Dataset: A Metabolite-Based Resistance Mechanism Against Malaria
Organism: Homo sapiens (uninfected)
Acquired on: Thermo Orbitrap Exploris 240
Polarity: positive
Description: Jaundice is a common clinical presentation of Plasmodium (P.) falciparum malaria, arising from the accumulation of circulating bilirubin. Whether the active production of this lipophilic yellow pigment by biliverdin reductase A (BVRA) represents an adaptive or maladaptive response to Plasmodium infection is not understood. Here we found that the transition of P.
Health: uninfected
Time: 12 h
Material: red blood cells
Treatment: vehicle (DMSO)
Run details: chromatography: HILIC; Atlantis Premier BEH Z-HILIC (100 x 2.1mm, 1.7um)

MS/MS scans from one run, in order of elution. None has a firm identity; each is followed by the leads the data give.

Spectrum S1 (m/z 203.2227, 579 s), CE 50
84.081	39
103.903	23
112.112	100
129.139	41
[M+H]+ of C10H26N4, probably Spermine, NCCCNCCCCNCCCN. Much of the strong signal is not assigned to this ion.

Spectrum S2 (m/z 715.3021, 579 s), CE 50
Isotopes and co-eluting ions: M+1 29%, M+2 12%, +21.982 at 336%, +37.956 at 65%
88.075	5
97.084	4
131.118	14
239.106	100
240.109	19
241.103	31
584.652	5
By mass alone: 131.118 C6H15N2O+, 88.075 C4H10NO+. No formula scored well. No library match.

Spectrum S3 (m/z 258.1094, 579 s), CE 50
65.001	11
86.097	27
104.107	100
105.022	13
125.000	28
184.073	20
Candidate ion formulas, none certain: C8H21NO6P+ 0.61. Under C8H21NO6P+: fragments: 184.073 C5H15NO4P+, 125.000 C2H6O4P+, 104.107 C5H14NO+, 86.097 C5H12N+. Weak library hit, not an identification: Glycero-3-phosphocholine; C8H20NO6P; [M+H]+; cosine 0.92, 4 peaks.

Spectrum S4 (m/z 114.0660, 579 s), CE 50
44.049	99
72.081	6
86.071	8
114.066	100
[M+H]+ of C4H7N3O, probably Creatinine, CN1CC(=O)NC1=N. Class: Carboxylic acids and derivatives. Estimated probability 0.87.
Assigned peaks: 44.049 = C2H6N+; 86.071 = C3H8N3+; 114.066 = C4H8N3O+ (precursor)
Ranked candidates for C4H7N3O [M+H]+: Creatinine, CN1CC(=O)NC1=N: 0.87; none of these: 0.13

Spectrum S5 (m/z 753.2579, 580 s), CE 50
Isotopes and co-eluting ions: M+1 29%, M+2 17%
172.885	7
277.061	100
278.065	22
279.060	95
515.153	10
Candidate ion formulas, none certain: C40H41N4O9S+ 0.09. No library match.

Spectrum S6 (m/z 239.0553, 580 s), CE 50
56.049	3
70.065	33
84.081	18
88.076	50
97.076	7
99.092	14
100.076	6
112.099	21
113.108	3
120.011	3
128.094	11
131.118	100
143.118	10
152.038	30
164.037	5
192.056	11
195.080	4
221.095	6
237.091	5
By mass alone: 88.076 C4H10NO+. No formula scored well. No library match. The spectrum may be mixed.

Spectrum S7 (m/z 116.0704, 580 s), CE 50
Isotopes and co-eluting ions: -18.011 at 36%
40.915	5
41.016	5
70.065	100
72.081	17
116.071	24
Ion C5H10NO2+, likely [M+H]+ of C5H9NO2; structure open. Estimated probability 0.85.
Assigned peaks: 70.065 = C4H8N+; 72.081 = C4H10N+; 116.071 = C5H10NO2+ (precursor)
Ranked candidates for C5H9NO2 [M+H]+: Proline, O=C(O)C1CCCN1: 0.37; none of these: 0.63

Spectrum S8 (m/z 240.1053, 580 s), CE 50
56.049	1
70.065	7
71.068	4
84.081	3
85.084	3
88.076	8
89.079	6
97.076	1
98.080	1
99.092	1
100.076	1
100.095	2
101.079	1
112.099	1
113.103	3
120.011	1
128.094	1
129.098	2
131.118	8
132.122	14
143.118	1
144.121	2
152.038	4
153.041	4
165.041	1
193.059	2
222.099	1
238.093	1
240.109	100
By mass alone: 88.076 C4H10NO+, 84.081 C5H10N+, 70.065 C4H8N+. No formula scored well. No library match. The spectrum may be mixed.
